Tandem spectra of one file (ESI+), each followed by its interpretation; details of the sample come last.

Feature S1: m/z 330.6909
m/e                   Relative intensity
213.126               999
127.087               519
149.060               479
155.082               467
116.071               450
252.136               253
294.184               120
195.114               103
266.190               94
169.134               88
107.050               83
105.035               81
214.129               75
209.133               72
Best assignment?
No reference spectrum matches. Formula: undetermined. Small ions: 116.071 C5H10NO2+. It comes off at 2.8 min.

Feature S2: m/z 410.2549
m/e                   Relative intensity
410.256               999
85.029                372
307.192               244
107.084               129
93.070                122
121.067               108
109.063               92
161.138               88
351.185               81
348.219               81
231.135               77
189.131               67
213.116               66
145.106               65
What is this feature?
Tentative composition C22H36NO6+. It comes off at 3.3 min.

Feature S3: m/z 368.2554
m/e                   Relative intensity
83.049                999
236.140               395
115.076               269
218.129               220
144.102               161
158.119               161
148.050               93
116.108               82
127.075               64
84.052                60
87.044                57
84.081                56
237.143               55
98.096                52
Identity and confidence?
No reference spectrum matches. Candidate ion formulas, none certain: C19H34N3O4+ (75% of fragment height). Small ions: 158.119 C8H16NO2+, 98.096 C6H12N+, 87.044 C4H7O2+, 84.081 C5H10N+. It comes off at 2.9 min.

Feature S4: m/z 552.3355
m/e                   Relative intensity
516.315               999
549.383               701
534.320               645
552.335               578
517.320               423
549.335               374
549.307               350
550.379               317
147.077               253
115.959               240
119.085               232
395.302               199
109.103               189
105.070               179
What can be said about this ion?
Tentative composition C30H50NO6S+. This scan alone may not settle the call. It comes off at 3.9 min.

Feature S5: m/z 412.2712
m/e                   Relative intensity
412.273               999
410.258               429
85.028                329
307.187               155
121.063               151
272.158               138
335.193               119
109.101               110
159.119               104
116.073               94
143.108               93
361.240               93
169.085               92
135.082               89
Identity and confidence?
Tentative composition C22H38NO6+. It comes off at 3.3 min.

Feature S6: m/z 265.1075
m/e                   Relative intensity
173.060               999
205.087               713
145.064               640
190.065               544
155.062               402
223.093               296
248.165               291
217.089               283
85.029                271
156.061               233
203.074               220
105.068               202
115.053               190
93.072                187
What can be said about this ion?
The ion is C14H17O5+. This scan alone may not settle the call. Much of the strong signal is not assigned to this ion. It comes off at 3.2 min.

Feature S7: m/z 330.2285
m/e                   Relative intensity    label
330.229               999                   C17H32NO5+ (precursor)
149.060               770                   C9H9O2+
109.101               662                   C8H13+
127.113               241                   C8H15O+
105.033               140                   C7H5O+
150.064               103
144.109               94
120.081               80                    C8H10N+
117.057               80                    C8H7N+•
121.066               78                    C8H9O+
271.163               77
287.127               76
293.178               68
275.199               65
Identity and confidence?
Tentative composition C17H32NO5+. Estimated probability 0.57. It comes off at 3.1 min.

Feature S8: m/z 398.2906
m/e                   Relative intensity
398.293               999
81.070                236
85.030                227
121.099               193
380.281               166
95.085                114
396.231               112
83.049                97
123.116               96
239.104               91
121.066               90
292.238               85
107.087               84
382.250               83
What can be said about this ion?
Tentative composition C22H40NO5+. It comes off at 3.3 min.

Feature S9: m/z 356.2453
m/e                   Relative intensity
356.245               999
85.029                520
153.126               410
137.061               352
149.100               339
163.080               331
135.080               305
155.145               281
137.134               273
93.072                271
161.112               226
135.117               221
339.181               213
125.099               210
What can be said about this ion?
Tentative composition C19H34NO5+. It comes off at 3.4 min.

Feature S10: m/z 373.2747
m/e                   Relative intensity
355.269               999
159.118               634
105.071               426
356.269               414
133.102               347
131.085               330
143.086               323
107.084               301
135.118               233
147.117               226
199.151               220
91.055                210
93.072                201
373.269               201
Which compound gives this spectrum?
The ion is C24H37O3+. This scan alone may not settle the call. It comes off at 3.5 min.

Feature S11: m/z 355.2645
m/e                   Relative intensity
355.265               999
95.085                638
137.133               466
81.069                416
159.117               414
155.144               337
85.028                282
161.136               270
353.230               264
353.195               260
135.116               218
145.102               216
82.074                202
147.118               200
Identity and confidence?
Tentative composition C24H35O2+. It comes off at 3.5 min.

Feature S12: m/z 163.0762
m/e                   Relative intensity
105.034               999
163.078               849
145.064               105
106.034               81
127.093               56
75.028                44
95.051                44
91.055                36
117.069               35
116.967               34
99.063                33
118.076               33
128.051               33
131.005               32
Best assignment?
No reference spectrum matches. Candidate ion formulas, none certain: C10H11O2+ (32% of fragment height). It comes off at 3.5 min.

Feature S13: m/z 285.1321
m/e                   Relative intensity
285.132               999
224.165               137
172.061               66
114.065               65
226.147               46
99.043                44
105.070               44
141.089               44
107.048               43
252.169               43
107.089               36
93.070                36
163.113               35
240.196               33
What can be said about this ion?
The ion is C12H22NaO6+. Another ion of the same compound would help confirm this. It comes off at 2.9 min.

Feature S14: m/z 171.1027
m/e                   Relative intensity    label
99.044                999                   C5H7O2+ loss of C4H8O
107.087               755
83.049                529                   C5H7O+ loss of C4H8O2
101.022               526
171.104               473                   C9H15O3+ (precursor)
111.045               446                   C6H7O2+ loss of C3H8O
79.055                396                   C6H7+ loss of C3H8O3
153.091               284                   C9H13O2+ loss of H2O
135.083               247
125.097               236                   C8H13O+ loss of CH2O2
85.064                231
109.103               215
97.101                202                   C7H13+ loss of C2H2O3
111.080               181                   C7H11O+ loss of C2H4O2
Identity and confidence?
Ion C9H15O3+, likely [M+H]+ of C9H14O3; structure open. Estimated probability 0.72. It comes off at 3.6 min.

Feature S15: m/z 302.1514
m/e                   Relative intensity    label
159.092               999                   C10H11N2+
285.124               556                   C16H17N2O3+ loss of NH3
132.081               444                   C9H10N+
116.071               311                   C5H10NO2+
142.123               258                   C8H16NO+
170.063               215
130.066               207                   C9H8N+
166.086               190                   C9H12NO2+
114.055               165                   C5H8NO2+
117.059               134                   C8H7N+•
142.068               123
160.095               101
115.055               100                   C9H7+
302.153               98                    C16H20N3O3+ (precursor)
What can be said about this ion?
[M+H]+ of C16H19N3O3; probably trp-pro, NC(Cc1c[nH]c2ccccc12)C(=O)N1CCCC1C(=O)O or a near isomer. Class: Carboxylic acids and derivatives. Estimated probability 0.86. It comes off at 2.8 min.
Candidates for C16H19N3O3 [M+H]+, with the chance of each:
  trp-pro, NC(Cc1c[nH]c2ccccc12)C(=O)N1CCCC1C(=O)O: 0.86
  other: 0.14

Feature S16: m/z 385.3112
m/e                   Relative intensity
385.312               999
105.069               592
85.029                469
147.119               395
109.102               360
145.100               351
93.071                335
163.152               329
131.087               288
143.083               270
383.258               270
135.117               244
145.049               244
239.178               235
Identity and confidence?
Tentative composition C26H41O2+. It comes off at 3.8 min.

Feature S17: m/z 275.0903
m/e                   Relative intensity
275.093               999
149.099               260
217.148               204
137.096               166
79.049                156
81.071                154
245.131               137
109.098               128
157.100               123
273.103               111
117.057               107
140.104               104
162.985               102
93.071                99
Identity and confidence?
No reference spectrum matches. Formula: undetermined. Small ions: 93.071 C7H9+, 81.071 C6H9+. It comes off at 3.7 min.

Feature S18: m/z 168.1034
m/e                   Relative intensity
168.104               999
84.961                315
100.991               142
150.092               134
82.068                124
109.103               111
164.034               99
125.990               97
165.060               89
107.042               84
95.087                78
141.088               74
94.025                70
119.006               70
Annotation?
Ion C9H14NO2+, likely [M+H]+ of C9H13NO2; structure open. It comes off at 3.2 min.

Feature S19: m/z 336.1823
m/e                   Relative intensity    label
176.072               999                   C10H10NO2+
130.066               974                   C9H8N+
222.078               690                   C11H12NO4+
336.180               266                   C18H26NO5+ (precursor)
290.175               245
121.066               225                   C8H9O+
119.084               212
131.054               184
165.093               174
133.103               141                   C10H13+
109.101               138                   C8H13+
194.121               122
109.028               113                   C6H5O2+
177.073               110
What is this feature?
Tentative composition C18H26NO5+. This scan alone may not settle the call. Estimated probability 0.86. It comes off at 3.1 min.

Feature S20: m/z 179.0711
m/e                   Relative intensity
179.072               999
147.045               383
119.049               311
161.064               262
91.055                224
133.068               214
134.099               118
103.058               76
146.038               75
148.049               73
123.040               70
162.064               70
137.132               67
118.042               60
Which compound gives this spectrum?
The ion is C10H11O3+. It comes off at 3.0 min.

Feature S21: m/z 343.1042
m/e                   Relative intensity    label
181.050               999                   C9H9O4+
163.077               160
140.048               121                   C7H8O3+•
182.053               117
199.062               89                    C9H11O5+
137.059               76
105.034               68                    C7H5O+
325.092               58                    C15H17O8+ loss of H2O
81.033                57
86.096                54
97.032                44
341.201               41
85.029                39
What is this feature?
Tentatively COc1cc(C(=O)OCC2OC(O)C(O)C(O)C2O)cc(OC)c1O or a related isomer (C15H20O10, [M+H-H2O]+). This scan alone may not settle the call. Estimated probability 0.50. It comes off at 2.9 min.
Candidates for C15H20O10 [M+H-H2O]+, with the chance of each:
  COc1cc(C(=O)OCC2OC(O)C(O)C(O)C2O)cc(OC)c1O: 0.24
  Benzoic acid + 1O, 2MeO, O-Hex, COc1cc(C(=O)OC2OC(CO)C(O)C(O)C2O)cc(OC)c1O: 0.07
  COc1cc(C(=O)OC2C(O)OC(CO)C(O)C2O)cc(OC)c1O: 0.04
  COc1cc(C(=O)OC2C(O)C(O)OC(CO)C2O)cc(OC)c1O (in silico): 0.03
  other: 0.62

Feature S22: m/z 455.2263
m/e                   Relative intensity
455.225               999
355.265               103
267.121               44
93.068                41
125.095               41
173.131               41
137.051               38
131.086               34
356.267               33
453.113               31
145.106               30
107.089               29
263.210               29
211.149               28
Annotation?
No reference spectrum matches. Formula: undetermined. Small ions: 131.086 C10H11+. It comes off at 3.6 min.

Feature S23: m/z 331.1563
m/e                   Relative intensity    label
149.060               999                   C9H9O2+
151.075               340                   C9H11O2+
137.061               273                   C8H9O2+
105.034               204                   C7H5O+
165.069               202
287.128               164                   C17H19O4+ loss of C2H4O
91.054                141                   C7H7+
189.093               124                   C12H13O2+
161.062               117
121.066               116                   C8H9O+
227.104               115
129.070               115                   C10H9+
167.084               96
150.065               96
What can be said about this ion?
Ion C19H23O5+, likely [M+H]+ of C19H22O5; structure open. Estimated probability 0.82. It comes off at 2.9 min.

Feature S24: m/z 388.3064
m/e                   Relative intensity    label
388.308               999                   C21H42NO5+ (precursor)
85.029                615                   C4H5O2+
311.223               198                   C18H31O4+ loss of C3H11NO
355.266               134
353.256               111
386.292               106
209.188               102
81.070                94                    C6H9+
123.083               91
230.147               88
107.086               84                    C8H11+
135.118               83                    C10H15+
173.134               78                    C13H17+
369.269               70
Which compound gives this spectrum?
The ion is C21H42NO5+. This scan alone may not settle the call. Estimated probability 0.92. It comes off at 3.7 min.

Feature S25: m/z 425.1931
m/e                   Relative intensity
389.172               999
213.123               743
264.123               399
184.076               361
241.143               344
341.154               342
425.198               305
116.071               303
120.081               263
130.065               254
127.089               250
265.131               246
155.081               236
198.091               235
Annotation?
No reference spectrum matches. Formula: undetermined. Precursor loses 2 H2O to 389.172. Small ions: 130.065 C9H8N+, 120.081 C8H10N+, 116.071 C5H10NO2+. It comes off at 2.8 min.

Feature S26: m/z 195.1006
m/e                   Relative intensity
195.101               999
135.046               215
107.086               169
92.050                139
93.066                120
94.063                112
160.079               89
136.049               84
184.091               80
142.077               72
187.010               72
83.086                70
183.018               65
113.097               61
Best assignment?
Tentative composition C9H16NaO3+. This scan alone may not settle the call. It comes off at 3.2 min.

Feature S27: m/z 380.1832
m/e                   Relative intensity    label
248.141               999                   C13H18N3O2+ from *n1ccc2ncc(CC(=O)CCCCC)n2c1=O
150.067               202                   C7H8N3O+
249.142               139
149.058               88
121.064               50
Which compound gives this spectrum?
[M+H]+ of C18H25N3O6, probably CCCCCC(=O)Cc1cnc2ccn(C3OC(CO)C(O)C3O)c(=O)n12. Class: Pyrimidine nucleosides. Estimated probability 0.76. It comes off at 3.0 min.
Candidates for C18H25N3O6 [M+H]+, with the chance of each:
  CCCCCC(=O)Cc1cnc2ccn(C3OC(CO)C(O)C3O)c(=O)n12: 0.76
  other: 0.24

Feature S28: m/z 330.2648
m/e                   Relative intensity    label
149.061               999                   C9H9O2+
330.268               384                   C18H36NO4+ (precursor)
85.028                270                   C4H5O2+
105.034               218                   C7H5O+
150.063               166
155.109               137
293.212               132
83.049                100                   C5H7O+
271.193               95                    C15H27O4+ loss of C3H9N
119.086               59                    C9H11+
211.134               59
294.215               59
157.123               58                    C9H17O2+
99.082                55                    C6H11O+
Annotation?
Tentative composition C18H36NO4+. Class: Fatty Acyls. Estimated probability 0.74. It comes off at 3.8 min.

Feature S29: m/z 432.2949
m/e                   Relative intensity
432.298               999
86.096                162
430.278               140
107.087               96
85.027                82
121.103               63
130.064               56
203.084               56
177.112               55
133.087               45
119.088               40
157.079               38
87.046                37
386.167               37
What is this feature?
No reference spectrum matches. Formula: undetermined. Small ions: 121.103 C9H13+, 107.087 C8H11+, 87.046 C4H7O2+, 86.096 C5H12N+. It comes off at 2.8 min.

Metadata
Species: Homo sapiens
Mass spectrometer: maXis
Clinical group: rotavirus vaccine non-responder
Extract: ethanol extraction
Recent antibiotic use: <1 month
Material: stool
Title: CMI - UVA Fecal Metabolomics 10.11.2018
